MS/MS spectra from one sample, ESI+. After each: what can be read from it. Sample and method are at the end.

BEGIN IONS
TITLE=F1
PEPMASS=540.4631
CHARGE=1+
59.0612 999
477.3943 640 C30H53O4+
104.1077 246 C5H14NO+
139.0757 237 C8H11O2+
89.0606 204
71.0864 201 C5H11+
88.1131 187 C5H14N+
445.3691 125 C29H49O3+
73.0292 124 C3H5O2+
478.3958 120
END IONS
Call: Tentative composition C32H62NO5+. This ion alone may not settle the call. (p = 0.57). Retention time: 3.6 min.

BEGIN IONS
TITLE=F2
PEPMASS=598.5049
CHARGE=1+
535.4354 999 C33H59O5+
88.1126 726
59.0612 648
517.4227 332
111.0447 236 C6H7O2+
102.1283 213
391.3590 188 C26H47O2+
95.0861 187 C7H11+
393.2999 170
536.4383 162
END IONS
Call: Tentative composition C35H68NO6+. (p = 0.50). Retention time: 3.7 min.

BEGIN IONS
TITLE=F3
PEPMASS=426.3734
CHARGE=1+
426.3730 999 precursor
384.3621 423 C27H46N+
159.1168 286 C12H15+
367.3359 219 C27H43+
95.0861 108 C7H11+
88.1127 91 C5H14N+
176.1434 83 C12H18N+
81.0706 75 C6H9+
109.1013 73 C8H13+
385.3670 72
END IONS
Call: Tentative composition C29H48NO+. (p = 0.76). Retention time: 3.7 min.
Candidates, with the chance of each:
- CC(=O)NC1CCC2(C)C(=CC=C3C2CCC2(C)C3CCC2C(C)CCCC(C)C)C1 as [M+H]+, p=7%
- CC(=O)NC1CC2C3CCC(C(C)CCCC(C)C)C3(C)CCC2C2(C)CCC(O)CC12O as [M+H-2H2O]+, p=4%
- something else, p=89%

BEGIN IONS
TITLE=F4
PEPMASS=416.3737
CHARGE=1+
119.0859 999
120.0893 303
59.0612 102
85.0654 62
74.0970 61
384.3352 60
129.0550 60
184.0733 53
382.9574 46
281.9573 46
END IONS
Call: Fragments with one fitting formula: 119.0859 C9H11+, 74.0970 C4H12N+, 59.0612 C2H7N2+. No formula scored well. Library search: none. Retention time: 3.6 min.

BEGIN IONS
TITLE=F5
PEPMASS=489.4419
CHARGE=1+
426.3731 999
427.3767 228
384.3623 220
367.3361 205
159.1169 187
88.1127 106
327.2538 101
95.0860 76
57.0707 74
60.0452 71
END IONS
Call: Fragments with one fitting formula: 159.1169 C12H15+, 95.0860 C7H11+, 88.1127 C5H14N+, 60.0452 C2H6NO+, 57.0707 C4H9+. Tentative formulas, best first: C31H57N2O2+, score 0.38. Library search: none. Retention time: 3.7 min.

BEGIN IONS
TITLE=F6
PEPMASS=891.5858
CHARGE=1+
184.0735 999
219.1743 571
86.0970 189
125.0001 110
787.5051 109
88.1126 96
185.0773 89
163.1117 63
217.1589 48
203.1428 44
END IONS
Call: Fragments with one fitting formula: 88.1126 C5H14N+, 86.0970 C5H12N+. No formula scored well. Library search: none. Retention time: 3.5 min.

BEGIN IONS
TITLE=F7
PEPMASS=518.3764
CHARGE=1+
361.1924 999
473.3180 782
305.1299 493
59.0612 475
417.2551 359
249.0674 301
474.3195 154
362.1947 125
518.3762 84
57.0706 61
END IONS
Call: Losses from the precursor: C2H7N to 473.3180. Fragments with one fitting formula: 59.0612 C2H7N2+, 57.0706 C4H9+. No formula scored well. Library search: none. Retention time: 3.9 min.

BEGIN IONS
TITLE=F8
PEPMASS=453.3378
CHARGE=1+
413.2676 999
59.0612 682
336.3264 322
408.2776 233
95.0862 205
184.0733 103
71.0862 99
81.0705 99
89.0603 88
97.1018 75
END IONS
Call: Fragments with one fitting formula: 97.1018 C7H13+, 95.0862 C7H11+, 89.0603 C4H9O2+, 81.0705 C6H9+, 71.0862 C5H11+, 59.0612 C2H7N2+. No formula scored well. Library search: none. Retention time: 3.8 min.

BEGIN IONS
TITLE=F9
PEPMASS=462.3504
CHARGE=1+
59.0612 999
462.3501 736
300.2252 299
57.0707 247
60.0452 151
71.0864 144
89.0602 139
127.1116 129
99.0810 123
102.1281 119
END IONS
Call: Fragments with one fitting formula: 102.1281 C6H16N+, 89.0602 C4H9O2+, 71.0864 C5H11+, 60.0452 C2H6NO+, 59.0612 C2H7N2+, 57.0707 C4H9+. No formula scored well. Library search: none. Retention time: 3.7 min.

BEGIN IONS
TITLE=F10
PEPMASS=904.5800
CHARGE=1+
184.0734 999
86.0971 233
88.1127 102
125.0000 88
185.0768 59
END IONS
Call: Fragments with one fitting formula: 88.1127 C5H14N+, 86.0971 C5H12N+. No formula scored well. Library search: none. Retention time: 3.6 min.

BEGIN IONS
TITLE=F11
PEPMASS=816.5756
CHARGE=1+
184.0734 999
86.0970 172 C5H12N+
816.5748 137 precursor
125.0001 109 C2H6O4P+
END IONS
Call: Tentative composition C44H83NO10P+. (p = 0.81). Retention time: 3.6 min.

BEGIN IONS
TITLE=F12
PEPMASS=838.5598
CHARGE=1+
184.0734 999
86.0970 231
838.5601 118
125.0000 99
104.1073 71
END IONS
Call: Fragments with one fitting formula: 104.1073 C5H14NO+, 86.0970 C5H12N+. No formula scored well. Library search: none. Retention time: 3.7 min.

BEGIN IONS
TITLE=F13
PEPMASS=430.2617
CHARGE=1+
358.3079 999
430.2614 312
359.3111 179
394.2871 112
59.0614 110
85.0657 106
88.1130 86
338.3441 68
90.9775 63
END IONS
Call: Losses from the precursor: HCl to 394.2871. Fragments with one fitting formula: 88.1130 C5H14N+, 85.0657 C5H9O+, 59.0614 C2H7N2+. No formula scored well. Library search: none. Retention time: 3.8 min.

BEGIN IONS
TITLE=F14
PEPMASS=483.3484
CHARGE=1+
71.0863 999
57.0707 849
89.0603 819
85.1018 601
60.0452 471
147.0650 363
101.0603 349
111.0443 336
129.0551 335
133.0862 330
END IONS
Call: Fragments with one fitting formula: 89.0603 C4H9O2+, 85.1018 C6H13+, 71.0863 C5H11+, 60.0452 C2H6NO+, 57.0707 C4H9+. No formula scored well. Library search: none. Retention time: 3.7 min.

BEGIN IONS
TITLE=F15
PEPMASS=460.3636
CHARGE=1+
299.2215 999 C17H31O4+
327.2528 427 C19H35O4+
57.0707 420 C4H9+
127.1119 406 C8H15O+
71.0862 278 C5H11+
99.0809 253 C6H11O+
119.0858 210 C9H11+
109.1016 123 C8H13+
300.2249 119
59.0612 112
END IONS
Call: Tentative composition C25H50NO6+. Retention time: 3.8 min.

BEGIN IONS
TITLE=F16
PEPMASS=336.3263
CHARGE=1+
319.2993 999 C22H39O+
95.0861 875 C7H11+
336.3261 852 precursor
59.0612 802
81.0705 765 C6H9+
83.0862 697 C6H11+
69.0706 684 C5H9+
97.1017 519 C7H13+
109.1016 509 C8H13+
67.0550 386 C5H7+
END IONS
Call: C22H42NO+; most likely C22H41NO as [M+H]+. No structure assigned. This scan alone may not settle the call. (p = 0.85). Retention time: 3.5 min.

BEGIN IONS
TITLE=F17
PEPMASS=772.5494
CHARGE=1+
184.0734 999
86.0970 162 C5H12N+
89.0603 129
125.0001 96 C2H6O4P+
133.0860 66
END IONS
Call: Probably PC 34:3;O, C42H78NO9P, as [M+H]+. (p = 0.86). Retention time: 3.9 min.

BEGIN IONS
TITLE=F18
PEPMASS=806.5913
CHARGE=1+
184.0734 999
86.0970 170 C5H12N+
125.0000 101 C2H6O4P+
788.5787 71 C43H83NO9P+
756.5513 58 C42H79NO8P+
END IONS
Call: A weak lead: PC 35:1;O2, C43H84NO10P, [M+H]+. (p = 0.57). Retention time: 3.6 min.

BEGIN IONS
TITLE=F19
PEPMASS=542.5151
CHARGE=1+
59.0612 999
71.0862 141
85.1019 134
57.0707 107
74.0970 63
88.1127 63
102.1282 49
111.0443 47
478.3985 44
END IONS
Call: Fragments with one fitting formula: 88.1127 C5H14N+, 85.1019 C6H13+, 74.0970 C4H12N+, 71.0862 C5H11+, 59.0612 C2H7N2+, 57.0707 C4H9+. No formula scored well. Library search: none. Retention time: 3.6 min.

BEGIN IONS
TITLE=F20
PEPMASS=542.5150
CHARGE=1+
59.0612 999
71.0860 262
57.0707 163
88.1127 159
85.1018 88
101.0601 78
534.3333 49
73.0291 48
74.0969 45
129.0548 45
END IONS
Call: Fragments with one fitting formula: 88.1127 C5H14N+, 85.1018 C6H13+, 71.0860 C5H11+, 59.0612 C2H7N2+, 57.0707 C4H9+. No formula scored well. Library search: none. Retention time: 3.9 min.

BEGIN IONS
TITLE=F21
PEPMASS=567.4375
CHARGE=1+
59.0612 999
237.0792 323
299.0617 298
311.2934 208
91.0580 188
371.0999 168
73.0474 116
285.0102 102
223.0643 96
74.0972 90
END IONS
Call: Fragments with one fitting formula: 74.0972 C4H12N+, 59.0612 C2H7N2+. No formula scored well. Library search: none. Retention time: 3.6 min.

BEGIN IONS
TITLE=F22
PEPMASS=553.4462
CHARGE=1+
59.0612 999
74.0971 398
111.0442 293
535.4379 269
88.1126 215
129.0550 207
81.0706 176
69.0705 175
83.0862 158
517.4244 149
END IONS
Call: Losses from the precursor: H2O to 535.4379, 2 H2O to 517.4244. Fragments with one fitting formula: 88.1126 C5H14N+, 83.0862 C6H11+, 81.0706 C6H9+, 74.0971 C4H12N+, 69.0705 C5H9+, 59.0612 C2H7N2+. Tentative formulas, best first: C34H57N4O2+, score 0.42. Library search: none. Retention time: 3.8 min.

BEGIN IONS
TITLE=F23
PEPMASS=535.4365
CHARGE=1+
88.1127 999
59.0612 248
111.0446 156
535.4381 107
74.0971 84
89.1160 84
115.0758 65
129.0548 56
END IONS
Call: Fragments with one fitting formula: 88.1127 C5H14N+, 74.0971 C4H12N+, 59.0612 C2H7N2+. No formula scored well. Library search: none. Retention time: 3.7 min.

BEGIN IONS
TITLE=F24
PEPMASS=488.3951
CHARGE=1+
426.3727 999
327.2531 693 C19H35O4+
57.0707 402 C4H9+
127.1119 326 C8H15O+
384.3624 246
159.1172 211 C12H15+
367.3348 208
74.0971 155
109.1017 132 C8H13+
59.0611 120
END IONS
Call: Tentative composition C27H54NO6+. Retention time: 3.8 min.

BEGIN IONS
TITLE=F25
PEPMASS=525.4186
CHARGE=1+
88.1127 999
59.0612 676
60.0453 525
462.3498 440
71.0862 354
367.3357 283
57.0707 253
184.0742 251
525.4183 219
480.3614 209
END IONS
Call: Losses from the precursor: C2H7N to 480.3614. Fragments with one fitting formula: 88.1127 C5H14N+, 71.0862 C5H11+, 60.0453 C2H6NO+, 59.0612 C2H7N2+, 57.0707 C4H9+. No formula scored well. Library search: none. Retention time: 3.7 min.

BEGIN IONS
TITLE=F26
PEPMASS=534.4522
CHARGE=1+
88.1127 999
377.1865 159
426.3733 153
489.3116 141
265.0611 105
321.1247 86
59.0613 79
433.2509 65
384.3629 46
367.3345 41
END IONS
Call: Fragments with one fitting formula: 88.1127 C5H14N+, 59.0613 C2H7N2+. No formula scored well. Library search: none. Retention time: 4.0 min.

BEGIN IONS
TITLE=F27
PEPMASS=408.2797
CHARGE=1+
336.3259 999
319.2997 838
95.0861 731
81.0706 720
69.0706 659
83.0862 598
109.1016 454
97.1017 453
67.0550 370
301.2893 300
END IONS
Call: Fragments with one fitting formula: 109.1016 C8H13+, 97.1017 C7H13+, 95.0861 C7H11+, 83.0862 C6H11+, 81.0706 C6H9+, 69.0706 C5H9+, 67.0550 C5H7+. No formula scored well. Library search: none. Retention time: 3.8 min.

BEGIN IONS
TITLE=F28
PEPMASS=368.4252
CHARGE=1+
368.4250 999 precursor
60.0816 109 C3H10N+
57.0707 19 C4H9+
71.0863 15 C5H11+
85.1019 10 C6H13+
58.0659 5 C3H8N+
59.0610 5
END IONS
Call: Likely docosyl(trimethyl)azanium, CCCCCCCCCCCCCCCCCCCCCC[N+](C)(C)C or a close isomer (C25H54N, [M]+). (p = 0.78). Retention time: 3.9 min.
Candidates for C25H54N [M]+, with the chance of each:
- docosyl(trimethyl)azanium, CCCCCCCCCCCCCCCCCCCCCC[N+](C)(C)C, p=78%
- something else, p=22%

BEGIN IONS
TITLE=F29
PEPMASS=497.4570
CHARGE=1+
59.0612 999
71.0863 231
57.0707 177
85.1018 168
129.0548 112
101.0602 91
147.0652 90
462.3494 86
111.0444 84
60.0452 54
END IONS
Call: Composition C31H61O4+; not identified further. Some main peaks are unassigned, so the spectrum may be mixed. Retention time: 3.7 min.

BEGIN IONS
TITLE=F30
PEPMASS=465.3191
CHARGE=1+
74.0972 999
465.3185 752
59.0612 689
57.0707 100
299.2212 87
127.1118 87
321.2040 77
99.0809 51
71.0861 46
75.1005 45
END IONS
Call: Tentative composition C25H46NaO6+. Some main peaks are unassigned, so the spectrum may be mixed. Retention time: 3.8 min.

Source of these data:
Sample origin: Homo sapiens
Study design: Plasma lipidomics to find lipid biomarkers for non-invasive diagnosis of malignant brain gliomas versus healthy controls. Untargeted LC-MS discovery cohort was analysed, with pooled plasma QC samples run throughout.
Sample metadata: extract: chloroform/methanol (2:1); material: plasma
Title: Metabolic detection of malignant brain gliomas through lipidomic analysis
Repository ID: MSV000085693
